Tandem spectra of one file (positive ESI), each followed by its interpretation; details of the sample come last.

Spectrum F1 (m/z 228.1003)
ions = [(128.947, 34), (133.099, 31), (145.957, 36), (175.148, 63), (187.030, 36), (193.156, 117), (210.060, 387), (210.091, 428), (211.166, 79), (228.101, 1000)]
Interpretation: Best ion formula, uncertain: C14H14NO2+. tR 17.7 min.

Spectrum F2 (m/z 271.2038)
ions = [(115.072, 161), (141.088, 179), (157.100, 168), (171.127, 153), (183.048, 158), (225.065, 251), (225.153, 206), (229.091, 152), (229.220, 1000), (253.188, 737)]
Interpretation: Not annotated. tR 17.7 min.

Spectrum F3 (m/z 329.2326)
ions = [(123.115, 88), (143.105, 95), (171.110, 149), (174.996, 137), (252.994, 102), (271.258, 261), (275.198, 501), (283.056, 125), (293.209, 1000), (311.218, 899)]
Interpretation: Best ion formula, uncertain: C18H33O5+. tR 17.8 min.

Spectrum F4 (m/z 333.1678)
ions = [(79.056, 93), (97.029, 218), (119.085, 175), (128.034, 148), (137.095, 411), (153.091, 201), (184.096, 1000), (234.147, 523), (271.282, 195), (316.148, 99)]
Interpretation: Best ion formula, uncertain: C14H25N2O7+. This ion alone may not settle the call. (p = 0.53). tR 17.9 min.
Annotated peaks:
- m/z 184.096 C9H14NO3+
- m/z 153.091 C9H13O2+
- m/z 137.095 C9H13O+
- m/z 128.034 C5H6NO3+
- m/z 119.085 C9H11+
- m/z 97.029 C5H5O2+
- m/z 79.056 C6H7+

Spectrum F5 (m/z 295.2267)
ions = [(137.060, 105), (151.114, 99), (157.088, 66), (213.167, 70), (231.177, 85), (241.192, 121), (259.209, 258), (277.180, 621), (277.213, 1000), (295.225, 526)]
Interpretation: Ion C18H31O3+, likely [M+H]+ of C18H30O3; structure open. tR 18.0 min.

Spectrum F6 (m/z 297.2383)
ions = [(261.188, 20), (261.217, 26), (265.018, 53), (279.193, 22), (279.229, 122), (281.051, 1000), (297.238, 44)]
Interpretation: Reads as siloxane background ion. (p = 0.95). tR 18.0 min.

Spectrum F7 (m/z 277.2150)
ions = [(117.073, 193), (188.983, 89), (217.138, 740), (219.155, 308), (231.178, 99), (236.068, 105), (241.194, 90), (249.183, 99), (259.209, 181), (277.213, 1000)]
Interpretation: Neutral losses: C2H4 to 249.183, 2 H2O to 241.194. tR 18.0 min.

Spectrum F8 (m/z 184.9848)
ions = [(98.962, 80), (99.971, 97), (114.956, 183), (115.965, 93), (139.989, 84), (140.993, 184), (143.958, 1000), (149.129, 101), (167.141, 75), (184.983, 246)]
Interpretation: Reads as inorganic or metal-containing ion. (p = 0.80). tR 18.0 min.

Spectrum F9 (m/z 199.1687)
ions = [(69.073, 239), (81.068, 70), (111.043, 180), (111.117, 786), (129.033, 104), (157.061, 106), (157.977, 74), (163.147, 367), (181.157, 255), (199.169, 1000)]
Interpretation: The ion is C12H23O2+. This scan alone may not settle the call. (p = 0.91). tR 18.0 min.
Annotated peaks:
- m/z 199.169 precursor
- m/z 181.157 C12H21O+ loss of H2O
- m/z 163.147 C12H19+ loss of 2 H2O
- m/z 111.117 C8H15+ loss of C4H8O2

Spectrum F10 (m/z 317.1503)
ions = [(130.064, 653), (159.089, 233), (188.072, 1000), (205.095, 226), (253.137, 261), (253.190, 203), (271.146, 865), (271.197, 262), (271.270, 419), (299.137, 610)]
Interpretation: Ion C17H21N2O4+, likely [M+H]+ of C17H20N2O4; structure open. Class: Carboxylic acids and derivatives. (p = 0.84). tR 18.1 min.
Annotated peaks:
- m/z 299.137 C17H19N2O3+ loss of H2O
- m/z 271.146 C16H19N2O2+ loss of CH2O2
- m/z 205.095 C11H13N2O2+
- m/z 188.072 C11H10NO2+
- m/z 130.064 C9H8N+

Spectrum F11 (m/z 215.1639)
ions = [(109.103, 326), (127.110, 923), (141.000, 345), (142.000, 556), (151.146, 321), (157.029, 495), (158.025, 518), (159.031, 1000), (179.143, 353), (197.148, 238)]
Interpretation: Best ion formula, uncertain: C12H23O3+. This scan alone may not settle the call. tR 18.1 min.

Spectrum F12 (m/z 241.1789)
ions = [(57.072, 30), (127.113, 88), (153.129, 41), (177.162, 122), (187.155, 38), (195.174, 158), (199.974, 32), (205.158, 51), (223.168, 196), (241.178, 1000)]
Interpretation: Best ion formula, uncertain: C14H25O3+. (p = 0.89). tR 18.1 min.
Annotated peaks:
- m/z 241.178 precursor
- m/z 223.168 C14H23O2+ loss of H2O
- m/z 205.158 C14H21O+ loss of 2 H2O
- m/z 195.174 C13H23O+ loss of CH2O2
- m/z 127.113 C8H15O+

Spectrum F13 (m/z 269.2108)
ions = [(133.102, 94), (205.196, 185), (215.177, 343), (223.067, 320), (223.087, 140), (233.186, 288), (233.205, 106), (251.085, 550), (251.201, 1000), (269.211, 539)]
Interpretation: Best ion formula, uncertain: C16H29O3+. tR 18.1 min.

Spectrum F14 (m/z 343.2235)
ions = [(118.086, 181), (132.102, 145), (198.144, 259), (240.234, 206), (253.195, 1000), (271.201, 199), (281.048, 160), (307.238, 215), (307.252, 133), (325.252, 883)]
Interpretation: Best ion formula, uncertain: C22H31O3+. This spectrum alone may not be enough to confirm it. Much of the strong signal is not assigned to this ion. tR 18.1 min.

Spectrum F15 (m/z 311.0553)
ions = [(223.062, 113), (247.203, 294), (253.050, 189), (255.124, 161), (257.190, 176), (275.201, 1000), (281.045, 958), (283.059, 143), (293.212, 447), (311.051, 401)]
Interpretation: The ion is C17H11O6+. This scan alone may not settle the call. tR 18.1 min.

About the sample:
MS platform: TripleTOF 5600
Preparation in this study: Cell-free supernatant lyophilized, extracted with cold acetone, resuspended in water:acetonitrile 95:5. Phenyl-Hexyl nanoLC, TripleTOF 5600+ ESI positive, data-dependent acquisition.
Sample: run type: medium control; method: TripleTOF 5600+ positive, Phenyl-Hexyl nanoLC; treatment: 5.13 M NaCl; material: culture medium
Project: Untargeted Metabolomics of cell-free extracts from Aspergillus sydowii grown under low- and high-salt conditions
